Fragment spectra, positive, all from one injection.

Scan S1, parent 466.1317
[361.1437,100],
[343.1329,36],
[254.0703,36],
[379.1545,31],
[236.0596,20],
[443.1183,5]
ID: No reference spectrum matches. Formula candidates: C25H24NO6S+ (84% of fragment height). RT 4.9 min.

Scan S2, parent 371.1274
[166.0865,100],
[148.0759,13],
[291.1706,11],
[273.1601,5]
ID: C16H23N2O6S+; most likely C16H22N2O6S as [M+H]+. No structure assigned. Another ion of the same compound would help confirm this. RT 4.5 min.

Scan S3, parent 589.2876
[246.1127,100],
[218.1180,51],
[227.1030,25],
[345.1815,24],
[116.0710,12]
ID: Fragments: 345.1815 C19H25N2O4+, 246.1127 C14H16NO3+, 227.1030 C10H15N2O4+, 218.1180 C13H16NO2+, 116.0710 C5H10NO2+. Tentative composition C29H41N4O9+. RT 4.9 min.

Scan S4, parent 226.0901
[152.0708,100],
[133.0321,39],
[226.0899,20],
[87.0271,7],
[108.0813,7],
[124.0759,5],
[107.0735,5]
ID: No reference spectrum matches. Formula candidates: C11H16NO2S+ (89% of fragment height). Top candidate: [M+H]+ of C11H15NO2S. Under C11H16NO2S+: fragments: 152.0708 C8H10NO2+, 133.0321 C5H9O2S+, 87.0271 C4H7S+. RT 4.7 min.

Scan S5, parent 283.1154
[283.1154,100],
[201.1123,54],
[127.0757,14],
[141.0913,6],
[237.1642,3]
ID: Assigned ions: 201.1123 C10H17O4+, 127.0757 C7H11O2+. Tentative composition C12H20NaO6+. RT 6.1 min.
Chance of each structure for C12H20O6 [M+Na]+: COC1(C)CC(OC(C)=O)OC(C)C1OC(C)=O: 0.10; 2,2-bis(acetyloxymethyl)butyl acetate, CCC(COC(C)=O)(COC(C)=O)COC(C)=O: 0.07; other: 0.83

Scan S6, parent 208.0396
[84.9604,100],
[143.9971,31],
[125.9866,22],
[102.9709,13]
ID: Probably not a sample metabolite as such: calcium adduct ion, CaC7H10N3O2+. RT 6.5 min.

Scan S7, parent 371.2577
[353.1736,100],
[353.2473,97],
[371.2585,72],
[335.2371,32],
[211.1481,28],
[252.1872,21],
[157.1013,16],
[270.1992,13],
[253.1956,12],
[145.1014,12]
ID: Main product ions: 353.2473 C24H33O2+, 335.2371 C24H31O+, 211.1481 C16H19+, 157.1013 C12H13+. Composition C24H35O3+; not identified further. Likely class: Steroids and steroid derivatives. Possibly formed in the source. RT 6.1 min.

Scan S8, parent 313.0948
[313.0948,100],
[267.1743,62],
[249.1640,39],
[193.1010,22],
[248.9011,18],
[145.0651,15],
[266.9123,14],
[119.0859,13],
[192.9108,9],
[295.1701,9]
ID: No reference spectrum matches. No formula scored well. Small ions: 119.0859 C9H11+. RT 6.7 min.

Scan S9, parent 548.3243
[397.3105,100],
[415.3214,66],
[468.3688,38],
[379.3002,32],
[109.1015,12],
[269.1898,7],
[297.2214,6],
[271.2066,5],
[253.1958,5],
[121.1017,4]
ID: Peaks explained: 468.3688 C27H50NO5+, 109.1015 C8H13+. Composition C27H50NO8S+; not identified further. RT 6.6 min.

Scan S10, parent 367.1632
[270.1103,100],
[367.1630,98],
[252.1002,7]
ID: Main product ions: 270.1103 C14H17NNaO3+, 252.1002 C14H15NNaO2+. C19H24N2NaO4+; most likely C19H24N2O4 as [M+Na]+. No structure assigned. RT 5.6 min.
Chance of each structure for C19H24N2O4 [M+Na]+: O=C(O)C1CCCN1C(=O)C1CCCN1C(=O)CCc1ccccc1 (in silico): 0.12; other: 0.88

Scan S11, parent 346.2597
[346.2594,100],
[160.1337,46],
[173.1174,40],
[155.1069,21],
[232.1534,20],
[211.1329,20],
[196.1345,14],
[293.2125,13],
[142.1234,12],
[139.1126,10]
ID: Fragments: 293.2125 C18H29O3+, 173.1174 C9H17O3+, 160.1337 C8H18NO2+, 155.1069 C9H15O2+. C18H36NO5+; most likely C18H35NO5 as [M+H]+. No structure assigned. RT 5.7 min.

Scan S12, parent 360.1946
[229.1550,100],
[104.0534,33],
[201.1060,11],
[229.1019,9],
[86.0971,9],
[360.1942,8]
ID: Main product ions: 229.1550 C11H21N2O3+, 201.1060 C9H17N2OS+, 104.0534 C4H10NS+. Tentatively Met-Pro-Ile, CCC(C)C(NC(=O)C1CCCN1C(=O)C(N)CCSC)C(=O)O or a related isomer (C16H29N3O4S, [M+H]+). RT 4.5 min.
Chance of each structure for C16H29N3O4S [M+H]+: Met-Pro-Ile, CCC(C)C(NC(=O)C1CCCN1C(=O)C(N)CCSC)C(=O)O: 0.22; Met-Pro-Leu, CSCCC(N)C(=O)N1CCCC1C(=O)NC(CC(C)C)C(=O)O: 0.17; other: 0.61

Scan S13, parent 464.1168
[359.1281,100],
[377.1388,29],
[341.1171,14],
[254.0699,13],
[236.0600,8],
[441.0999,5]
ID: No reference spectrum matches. Formula candidates: C25H22NO6S+ (93% of fragment height). Top candidate: [M+H]+ of C25H21NO6S. Under C25H22NO6S+: peaks explained: 377.1388 C23H21O5+, 359.1281 C23H19O4+. RT 4.7 min.

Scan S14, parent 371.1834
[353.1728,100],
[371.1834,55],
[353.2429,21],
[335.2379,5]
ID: Tentative composition C20H28NaO5+. RT 6.0 min.

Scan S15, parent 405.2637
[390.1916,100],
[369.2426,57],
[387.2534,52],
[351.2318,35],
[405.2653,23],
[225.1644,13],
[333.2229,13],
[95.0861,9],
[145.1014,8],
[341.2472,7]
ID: Fragment formulas: 387.2534 C24H35O4+, 369.2426 C24H33O3+, 351.2318 C24H31O2+, 333.2229 C24H29O+, 225.1644 C17H21+, 95.0861 C7H11+. Composition C24H37O5+; not identified further. Likely class: Steroids and steroid derivatives. RT 6.3 min.

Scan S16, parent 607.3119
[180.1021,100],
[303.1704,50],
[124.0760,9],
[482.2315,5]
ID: Fragments: 303.1704 C17H23N2O3+, 180.1021 C10H14NO2+, 124.0760 C7H10NO+. C33H43N4O7+; most likely C33H42N4O7 as [M+H]+. No structure assigned. Likely class: Tetrapyrroles and derivatives. RT 6.2 min.

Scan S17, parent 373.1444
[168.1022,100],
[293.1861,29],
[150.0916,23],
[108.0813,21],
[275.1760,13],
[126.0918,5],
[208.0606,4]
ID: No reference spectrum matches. No formula scored well. Small ions: 108.0813 C7H10N+. RT 4.7 min.

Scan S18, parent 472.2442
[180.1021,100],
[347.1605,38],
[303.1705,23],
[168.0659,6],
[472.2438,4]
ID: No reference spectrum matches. Formula candidates: C25H34N3O6+ (100% of fragment height). RT 5.7 min.

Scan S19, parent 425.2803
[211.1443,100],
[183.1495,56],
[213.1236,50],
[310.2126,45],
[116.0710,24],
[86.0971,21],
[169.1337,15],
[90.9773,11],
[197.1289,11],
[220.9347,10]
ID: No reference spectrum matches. Formula candidates: C26H37N2O3+ (74% of fragment height). Small ions: 116.0710 C5H10NO2+, 86.0971 C5H12N+. RT 4.3 min.

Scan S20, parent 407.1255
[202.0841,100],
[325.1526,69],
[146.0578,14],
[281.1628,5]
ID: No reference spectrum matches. Formula candidates: C17H24N2NaO6S+ (100% of fragment height). RT 4.7 min.

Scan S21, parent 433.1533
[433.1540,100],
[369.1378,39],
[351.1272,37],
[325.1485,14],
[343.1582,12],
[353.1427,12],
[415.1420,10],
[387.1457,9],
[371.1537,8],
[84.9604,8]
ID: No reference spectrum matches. Formula candidates: C22H26ClN2O5+ (83% of fragment height). Losses from the precursor: CH2O2 + H2O to 369.1378. RT 5.8 min.

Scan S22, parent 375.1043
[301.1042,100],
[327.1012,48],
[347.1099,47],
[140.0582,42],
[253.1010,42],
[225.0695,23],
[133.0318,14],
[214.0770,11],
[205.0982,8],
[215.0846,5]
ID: Peaks explained: 347.1099 C14H23N2O4S2+, 327.1012 C14H19N2O5S+, 301.1042 C13H21N2O2S2+. C15H23N2O5S2+; most likely C15H22N2O5S2 as [M+H]+. No structure assigned. RT 6.0 min.

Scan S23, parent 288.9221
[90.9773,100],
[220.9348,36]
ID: Reads as inorganic or metal-containing ion. RT 6.6 min.

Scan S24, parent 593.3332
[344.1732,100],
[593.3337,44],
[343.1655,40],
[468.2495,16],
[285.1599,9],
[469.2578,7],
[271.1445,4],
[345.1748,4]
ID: Fragments: 468.2495 C26H34N3O5+, 343.1655 C19H23N2O4+, 285.1599 C17H21N2O2+, 271.1445 C16H19N2O2+. C33H45N4O6+; most likely C33H44N4O6 as [M+H]+. No structure assigned. RT 5.7 min.
Chance of each structure for C33H44N4O6 [M+H]+: CCC1=C(C)C(Cc2[nH]c(C=C3N=C(CC4NC(=O)C(C)C4CC)C(C)=C3CCC(=O)O)c(CCC(=O)O)c2C)NC1=O (in silico): 0.16; other: 0.84

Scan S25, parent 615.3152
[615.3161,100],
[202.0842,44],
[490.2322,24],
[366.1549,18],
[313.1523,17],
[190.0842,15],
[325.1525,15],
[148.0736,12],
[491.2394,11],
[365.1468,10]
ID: Fragment formulas: 490.2322 C26H33N3NaO5+, 202.0842 C10H13NNaO2+, 190.0842 C9H13NNaO2+. Tentatively Urobilinogen, CCC1=C(C)C(Cc2[nH]c(Cc3[nH]c(CC4NC(=O)C(C)=C4CC)c(C)c3CCC(=O)O)c(CCC(=O)O)c2C)NC1=O (C33H44N4O6, [M+Na]+). RT 5.8 min.
Chance of each structure for C33H44N4O6 [M+Na]+: Urobilinogen, CCC1=C(C)C(Cc2[nH]c(Cc3[nH]c(CC4NC(=O)C(C)=C4CC)c(C)c3CCC(=O)O)c(CCC(=O)O)c2C)NC1=O: 0.63; CCC1=C(C)C(Cc2[nH]c(Cc3[nH]c(CC4NC(=O)C(CC)=C4C)c(C)c3CCC(=O)O)c(CCC(=O)O)c2C)NC1=O: 0.04; other: 0.33

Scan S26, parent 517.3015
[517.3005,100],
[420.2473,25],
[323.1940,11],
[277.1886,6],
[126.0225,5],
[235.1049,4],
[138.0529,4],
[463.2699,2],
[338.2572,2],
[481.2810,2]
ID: Fragment formulas: 420.2473 C20H35N3NaO5+, 338.2572 C20H33N3Na+, 235.1049 C7H15N4O5+, 138.0529 C5H9NNaO2+. Tentative composition C25H42N4NaO6+. RT 5.6 min.

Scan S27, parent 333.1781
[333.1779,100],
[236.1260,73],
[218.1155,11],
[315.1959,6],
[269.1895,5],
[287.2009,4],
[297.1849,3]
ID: C16H26N2NaO4+; most likely C16H26N2O4 as [M+Na]+. No structure assigned. A better scan would help confirm this. RT 5.1 min.
Chance of each structure for C16H26N2O4 [M+Na]+: O=C(CCC(=O)N1CCCC1C(=O)O)NC1CCCCCC1: 0.14; other: 0.86

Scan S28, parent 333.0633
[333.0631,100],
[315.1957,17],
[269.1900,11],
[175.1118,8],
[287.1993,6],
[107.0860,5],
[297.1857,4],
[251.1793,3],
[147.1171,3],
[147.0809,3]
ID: Composition C12H14N4NaO4S+; not identified further. Another ion of the same compound would help confirm this. RT 5.6 min.

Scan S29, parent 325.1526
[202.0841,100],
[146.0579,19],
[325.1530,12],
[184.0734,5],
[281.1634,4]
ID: Main product ions: 202.0841 C10H13NNaO2+, 184.0734 C10H11NNaO+, 146.0579 C7H9NNaO+. C17H22N2NaO3+; most likely C17H22N2O3 as [M+Na]+. No structure assigned. RT 4.7 min.

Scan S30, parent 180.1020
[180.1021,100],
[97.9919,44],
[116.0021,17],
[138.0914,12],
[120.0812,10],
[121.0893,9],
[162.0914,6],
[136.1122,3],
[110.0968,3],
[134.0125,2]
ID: Peaks explained: 138.0914 C8H12NO+, 120.0812 C8H10N+. Tentative composition C10H14NO2+. Possibly formed in the source. RT 4.7 min.

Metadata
Organism or sample type: Mus musculus
MS platform: Q Exactive
Material: feces
Treatment: normal chow diet (control)
Extract: methanol-water (4:1)
Time: day 82
Health: healthy
Method: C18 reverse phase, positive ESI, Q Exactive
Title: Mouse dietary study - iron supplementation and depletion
